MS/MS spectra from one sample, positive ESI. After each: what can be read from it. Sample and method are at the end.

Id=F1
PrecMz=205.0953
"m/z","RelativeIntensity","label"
"188.0682","100","C11H10NO2+"
"205.0953","27","precursor"
"189.0716","14",""
"146.0587","14","C9H8NO+"
"170.0596","6","C11H8NO+"
"159.0893","4","C10H11N2+ tryptophan immonium"
"144.0743","2",""
"132.0813","2",""
$$$$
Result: Likely Tryptophan, NC(Cc1c[nH]c2ccccc12)C(=O)O (C11H12N2O2, [M+H]+). Likely class: Indoles and derivatives. Estimated probability 0.82. Retention time: 1.4 min.
Ranked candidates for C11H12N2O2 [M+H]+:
Tryptophan, NC(Cc1c[nH]c2ccccc12)C(=O)O: 0.82
something else: 0.18

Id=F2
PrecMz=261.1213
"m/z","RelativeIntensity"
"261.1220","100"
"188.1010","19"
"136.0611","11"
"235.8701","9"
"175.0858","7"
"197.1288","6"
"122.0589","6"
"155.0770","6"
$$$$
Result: Ion formula probably C14H17N2O3+. This scan alone may not settle the call. Retention time: 1.5 min.

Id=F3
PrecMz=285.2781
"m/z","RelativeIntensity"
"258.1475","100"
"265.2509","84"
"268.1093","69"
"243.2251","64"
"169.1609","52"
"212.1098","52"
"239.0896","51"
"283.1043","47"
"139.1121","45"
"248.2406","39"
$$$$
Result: Ion formula probably C18H37O2+. This scan alone may not settle the call. Retention time: 1.5 min.

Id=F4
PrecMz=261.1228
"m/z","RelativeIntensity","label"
"261.1215","100","precursor"
"136.0668","14",""
"98.0584","13","C5H8NO+"
"155.0826","13","C7H11N2O2+"
"202.0533","11",""
"105.0435","10","C6H5N2+"
"156.0888","9",""
"256.2971","2",""
$$$$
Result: Ion C14H17N2O3+, likely [M+H]+ of C14H16N2O3; structure open. This scan alone may not settle the call. Estimated probability 0.73. Retention time: 1.5 min.
Ranked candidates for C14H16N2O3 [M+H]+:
cyclo(tyrosyl-prolyl), O=C1NC(Cc2ccc(O)cc2)C(=O)N2CCCC12: 0.27
O=C1NC(C2CC2)C(=O)NC1Cc1ccc(O)cc1: 0.06
something else: 0.67

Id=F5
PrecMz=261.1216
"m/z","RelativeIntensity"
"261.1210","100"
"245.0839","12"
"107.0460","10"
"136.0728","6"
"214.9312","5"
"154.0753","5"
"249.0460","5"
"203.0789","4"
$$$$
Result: Ion formula probably C14H17N2O3+. Retention time: 1.6 min.

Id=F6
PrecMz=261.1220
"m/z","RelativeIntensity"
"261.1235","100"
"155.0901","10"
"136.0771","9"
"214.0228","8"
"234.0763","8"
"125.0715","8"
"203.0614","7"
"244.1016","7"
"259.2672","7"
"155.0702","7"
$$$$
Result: The ion is C14H17N2O3+. This scan alone may not settle the call. Retention time: 1.6 min.

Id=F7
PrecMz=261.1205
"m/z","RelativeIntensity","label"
"261.1207","100","precursor"
"107.0463","12","C2H7N2O3+"
"188.1086","10",""
"98.0588","8","C5H8NO+"
"113.0704","4","C5H9N2O+"
"219.0038","3",""
"91.0358","3",""
"233.1197","2",""
$$$$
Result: [M+H]+ of C14H16N2O3; a weak lead is cyclo(tyrosyl-prolyl), O=C1NC(Cc2ccc(O)cc2)C(=O)N2CCCC12 or something close to it. Estimated probability 0.61. Retention time: 1.6 min.
Ranked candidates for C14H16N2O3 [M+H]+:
cyclo(tyrosyl-prolyl), O=C1NC(Cc2ccc(O)cc2)C(=O)N2CCCC12: 0.61
something else: 0.39

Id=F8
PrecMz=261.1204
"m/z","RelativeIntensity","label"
"261.1208","100","precursor"
"136.0770","12","C8H10NO+"
"107.0476","12","C7H7O+"
"188.1027","10",""
"233.1239","10",""
"245.0896","8","C13H13N2O3+"
"154.0741","7",""
"108.0517","6",""
"203.0713","6","C12H11O3+"
"234.1251","5",""
$$$$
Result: [M+H]+ of C14H16N2O3; a weak lead is cyclo(tyrosyl-prolyl), O=C1NC(Cc2ccc(O)cc2)C(=O)N2CCCC12 or something close to it. Likely class: Carboxylic acids and derivatives. Estimated probability 0.60. Retention time: 1.6 min.
Ranked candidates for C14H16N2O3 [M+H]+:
cyclo(tyrosyl-prolyl), O=C1NC(Cc2ccc(O)cc2)C(=O)N2CCCC12: 0.39
something else: 0.61

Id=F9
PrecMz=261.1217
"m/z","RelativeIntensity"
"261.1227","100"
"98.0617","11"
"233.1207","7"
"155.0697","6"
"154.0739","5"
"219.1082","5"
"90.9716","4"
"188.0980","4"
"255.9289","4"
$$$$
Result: The ion is C14H17N2O3+. This scan alone may not settle the call. Retention time: 1.6 min.

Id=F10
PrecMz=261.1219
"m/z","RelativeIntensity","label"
"261.1217","100","precursor"
"245.0937","13","C13H13N2O3+"
"136.0708","10",""
"155.0574","5",""
"246.0918","5",""
"155.0835","4","C12H11+"
"233.1243","3",""
$$$$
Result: [M+H]+ of C14H16N2O3; probably cyclo(tyrosyl-prolyl), O=C1NC(Cc2ccc(O)cc2)C(=O)N2CCCC12 or a near isomer. Estimated probability 0.76. Retention time: 1.6 min.
Ranked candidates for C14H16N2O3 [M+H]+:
cyclo(tyrosyl-prolyl), O=C1NC(Cc2ccc(O)cc2)C(=O)N2CCCC12: 0.76
something else: 0.24

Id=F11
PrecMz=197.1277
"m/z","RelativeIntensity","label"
"197.1285","100","precursor"
"120.0818","42","C8H10N+"
"146.0278","14",""
"124.1125","11","C8H14N+"
"148.1219","10",""
$$$$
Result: Ion formula probably C10H17N2O2+. Estimated probability 0.52. Retention time: 1.7 min.

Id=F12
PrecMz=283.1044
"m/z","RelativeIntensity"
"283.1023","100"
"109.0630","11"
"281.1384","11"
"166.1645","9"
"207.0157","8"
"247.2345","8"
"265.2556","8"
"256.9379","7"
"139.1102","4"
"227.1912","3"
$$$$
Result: Ion formula probably C14H16N2NaO3+. This ion alone may not settle the call. Retention time: 1.7 min.

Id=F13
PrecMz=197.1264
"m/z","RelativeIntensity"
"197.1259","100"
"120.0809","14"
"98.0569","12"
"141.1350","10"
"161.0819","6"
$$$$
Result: Ion formula probably C10H17N2O2+. This scan alone may not settle the call. Retention time: 1.7 min.

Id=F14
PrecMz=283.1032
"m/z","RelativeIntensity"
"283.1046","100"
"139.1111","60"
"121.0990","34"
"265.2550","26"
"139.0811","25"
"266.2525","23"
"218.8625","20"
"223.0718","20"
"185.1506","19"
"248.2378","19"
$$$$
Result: The ion is C14H16N2NaO3+. This ion alone may not settle the call. Retention time: 1.7 min.

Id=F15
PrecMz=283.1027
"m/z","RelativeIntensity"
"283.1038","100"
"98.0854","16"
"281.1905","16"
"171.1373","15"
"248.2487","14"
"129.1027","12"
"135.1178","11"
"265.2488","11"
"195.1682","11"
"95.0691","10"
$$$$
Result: The ion is C14H16N2NaO3+. This ion alone may not settle the call. Retention time: 1.7 min.

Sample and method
Species: Staphylococcus aureus
Mass spectrometer: maXis
Clinical group: atopic dermatitis
Extract: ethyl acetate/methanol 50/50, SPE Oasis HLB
Material: bacterial isolate extract
Project: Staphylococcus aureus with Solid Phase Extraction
